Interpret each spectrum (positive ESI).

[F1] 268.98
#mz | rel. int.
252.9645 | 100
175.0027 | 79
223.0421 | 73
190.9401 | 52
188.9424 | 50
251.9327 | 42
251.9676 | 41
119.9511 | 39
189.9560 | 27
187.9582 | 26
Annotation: Likely inorganic or metal-containing ion. Confidence 0.80. RT 16.8 min.

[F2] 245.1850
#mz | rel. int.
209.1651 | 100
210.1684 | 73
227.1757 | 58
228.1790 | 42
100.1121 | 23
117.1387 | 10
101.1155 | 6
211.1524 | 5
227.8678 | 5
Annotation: No annotation. RT 16.9 min.

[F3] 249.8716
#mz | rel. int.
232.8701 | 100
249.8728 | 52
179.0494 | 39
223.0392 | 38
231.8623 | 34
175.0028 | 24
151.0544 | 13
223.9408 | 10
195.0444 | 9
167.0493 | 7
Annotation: Likely inorganic or metal-containing ion. A better scan would help confirm this. Confidence 0.73. RT 16.9 min.

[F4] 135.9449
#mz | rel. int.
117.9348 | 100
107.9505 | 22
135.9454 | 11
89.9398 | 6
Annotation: Likely inorganic or metal-containing ion. Confidence 0.80. RT 17.0 min.

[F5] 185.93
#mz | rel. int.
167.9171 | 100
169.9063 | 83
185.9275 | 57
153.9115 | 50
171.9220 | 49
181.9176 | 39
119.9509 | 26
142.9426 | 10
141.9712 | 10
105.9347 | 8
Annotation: Likely inorganic or metal-containing ion. Confidence 0.80. RT 17.1 min.

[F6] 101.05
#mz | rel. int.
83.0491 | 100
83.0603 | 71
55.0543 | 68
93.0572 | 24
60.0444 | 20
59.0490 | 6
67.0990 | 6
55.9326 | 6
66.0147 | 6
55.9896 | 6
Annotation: Unknown. RT 17.2 min.

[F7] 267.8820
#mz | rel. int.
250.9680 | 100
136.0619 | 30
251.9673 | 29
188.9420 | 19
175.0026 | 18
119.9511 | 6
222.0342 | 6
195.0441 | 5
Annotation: Likely inorganic or metal-containing ion. Confidence 0.80. RT 17.2 min.

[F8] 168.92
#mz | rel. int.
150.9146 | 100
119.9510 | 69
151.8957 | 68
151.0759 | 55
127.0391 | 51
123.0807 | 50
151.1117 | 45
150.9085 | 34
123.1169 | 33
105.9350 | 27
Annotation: No confident match or formula. RT 17.3 min.

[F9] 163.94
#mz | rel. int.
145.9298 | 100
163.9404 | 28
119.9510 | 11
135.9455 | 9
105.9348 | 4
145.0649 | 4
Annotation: Likely inorganic or metal-containing ion. Confidence 0.80. RT 17.3 min.

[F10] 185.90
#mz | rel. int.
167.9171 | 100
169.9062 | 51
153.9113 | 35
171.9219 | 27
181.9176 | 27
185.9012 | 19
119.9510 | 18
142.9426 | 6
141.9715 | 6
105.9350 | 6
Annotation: Likely inorganic or metal-containing ion. Confidence 0.80. RT 17.4 min.

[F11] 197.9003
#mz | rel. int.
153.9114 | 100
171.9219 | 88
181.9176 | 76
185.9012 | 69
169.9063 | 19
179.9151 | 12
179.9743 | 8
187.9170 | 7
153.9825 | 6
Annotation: Likely inorganic or metal-containing ion. Confidence 0.80. RT 17.4 min.

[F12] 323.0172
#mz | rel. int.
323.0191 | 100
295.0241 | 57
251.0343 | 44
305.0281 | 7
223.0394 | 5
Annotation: No confident match or formula. RT 17.5 min.

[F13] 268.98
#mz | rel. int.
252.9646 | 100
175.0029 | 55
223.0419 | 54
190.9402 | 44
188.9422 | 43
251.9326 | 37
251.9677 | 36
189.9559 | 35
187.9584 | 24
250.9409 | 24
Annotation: Likely inorganic or metal-containing ion. Confidence 0.80. RT 17.9 min.

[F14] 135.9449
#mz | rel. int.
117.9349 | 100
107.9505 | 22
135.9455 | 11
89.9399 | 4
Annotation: Likely inorganic or metal-containing ion. Confidence 0.80. RT 18.0 min.

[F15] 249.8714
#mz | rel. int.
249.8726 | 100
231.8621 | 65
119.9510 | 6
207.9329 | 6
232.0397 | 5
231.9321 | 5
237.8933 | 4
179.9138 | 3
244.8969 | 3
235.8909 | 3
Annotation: Likely inorganic or metal-containing ion. Confidence 0.80. RT 18.2 min.

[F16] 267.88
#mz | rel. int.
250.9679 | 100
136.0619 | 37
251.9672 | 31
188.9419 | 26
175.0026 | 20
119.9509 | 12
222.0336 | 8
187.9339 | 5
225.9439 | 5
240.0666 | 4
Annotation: Likely inorganic or metal-containing ion. Confidence 0.80. RT 18.2 min.

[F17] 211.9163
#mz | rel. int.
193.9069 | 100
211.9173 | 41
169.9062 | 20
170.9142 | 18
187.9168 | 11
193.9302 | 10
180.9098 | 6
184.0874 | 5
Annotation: Likely inorganic or metal-containing ion. Confidence 0.80. RT 18.2 min.

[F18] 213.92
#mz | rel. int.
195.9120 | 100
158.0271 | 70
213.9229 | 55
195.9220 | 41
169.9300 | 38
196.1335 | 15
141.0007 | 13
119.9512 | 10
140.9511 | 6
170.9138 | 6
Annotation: Likely inorganic or metal-containing ion. Confidence 0.80. RT 18.3 min.

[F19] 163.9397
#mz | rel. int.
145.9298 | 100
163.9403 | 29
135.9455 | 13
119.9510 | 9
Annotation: Likely inorganic or metal-containing ion. Confidence 0.80. RT 18.3 min.

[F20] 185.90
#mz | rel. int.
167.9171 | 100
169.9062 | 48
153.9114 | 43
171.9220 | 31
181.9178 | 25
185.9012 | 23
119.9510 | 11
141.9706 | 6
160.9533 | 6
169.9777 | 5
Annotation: Likely inorganic or metal-containing ion. Confidence 0.80. RT 18.4 min.

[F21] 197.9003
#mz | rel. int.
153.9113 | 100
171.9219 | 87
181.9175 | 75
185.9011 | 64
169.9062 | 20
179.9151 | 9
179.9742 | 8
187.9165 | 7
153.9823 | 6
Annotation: Likely inorganic or metal-containing ion. Confidence 0.80. RT 18.4 min.

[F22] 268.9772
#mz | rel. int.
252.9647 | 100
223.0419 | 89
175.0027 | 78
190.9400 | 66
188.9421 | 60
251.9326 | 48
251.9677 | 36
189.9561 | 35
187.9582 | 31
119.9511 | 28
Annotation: Likely inorganic or metal-containing ion. Confidence 0.80. RT 18.9 min.

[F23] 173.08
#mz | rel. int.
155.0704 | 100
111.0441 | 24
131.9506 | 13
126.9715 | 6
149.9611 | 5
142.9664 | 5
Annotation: No annotation. RT 19.1 min.

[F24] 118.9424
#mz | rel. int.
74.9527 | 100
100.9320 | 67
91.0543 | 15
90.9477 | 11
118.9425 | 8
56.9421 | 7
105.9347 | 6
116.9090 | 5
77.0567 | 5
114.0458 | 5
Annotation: Likely inorganic or metal-containing ion. Confidence 0.80. RT 19.2 min.

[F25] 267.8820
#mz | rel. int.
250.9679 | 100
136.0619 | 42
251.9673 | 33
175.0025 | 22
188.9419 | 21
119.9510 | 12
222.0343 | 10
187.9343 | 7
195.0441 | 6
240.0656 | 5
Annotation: Likely inorganic or metal-containing ion. Confidence 0.80. RT 19.2 min.

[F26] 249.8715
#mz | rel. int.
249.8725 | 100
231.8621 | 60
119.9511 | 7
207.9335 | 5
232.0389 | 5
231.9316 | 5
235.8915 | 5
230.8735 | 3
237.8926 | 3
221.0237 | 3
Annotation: Likely inorganic or metal-containing ion. Confidence 0.80. RT 19.3 min.

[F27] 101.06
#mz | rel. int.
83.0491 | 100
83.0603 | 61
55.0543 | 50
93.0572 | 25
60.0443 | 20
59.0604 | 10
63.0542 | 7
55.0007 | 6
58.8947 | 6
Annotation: Unassigned. RT 19.4 min.

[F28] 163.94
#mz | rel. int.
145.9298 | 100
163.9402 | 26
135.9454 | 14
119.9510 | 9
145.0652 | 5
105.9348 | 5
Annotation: Likely inorganic or metal-containing ion. Confidence 0.80. RT 19.4 min.

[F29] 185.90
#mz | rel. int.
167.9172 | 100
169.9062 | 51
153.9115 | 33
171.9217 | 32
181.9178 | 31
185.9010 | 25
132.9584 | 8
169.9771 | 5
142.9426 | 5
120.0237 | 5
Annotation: Likely inorganic or metal-containing ion. Confidence 0.80. RT 19.4 min.

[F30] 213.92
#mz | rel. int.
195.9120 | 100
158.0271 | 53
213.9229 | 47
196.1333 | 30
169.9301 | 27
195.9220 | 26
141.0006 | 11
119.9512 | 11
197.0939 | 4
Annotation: Likely inorganic or metal-containing ion. Confidence 0.80. RT 19.5 min.

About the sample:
Source given for the study: environmental samples
Acquired on: LTQ Orbitrap Velos Pro
Preparation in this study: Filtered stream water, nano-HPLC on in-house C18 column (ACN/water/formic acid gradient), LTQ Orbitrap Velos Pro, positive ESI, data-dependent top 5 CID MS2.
Sample: material: stream water; time: day 0; microcosm type: biotic; treatment: DBNPA biocide; setting: East Elk stream; health: hydraulic fracturing unimpacted
Study: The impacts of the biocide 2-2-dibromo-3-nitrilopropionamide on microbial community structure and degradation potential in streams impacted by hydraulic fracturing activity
Keywords: DBNPA, small molecule, bromine, stream water, fracking, metabolite
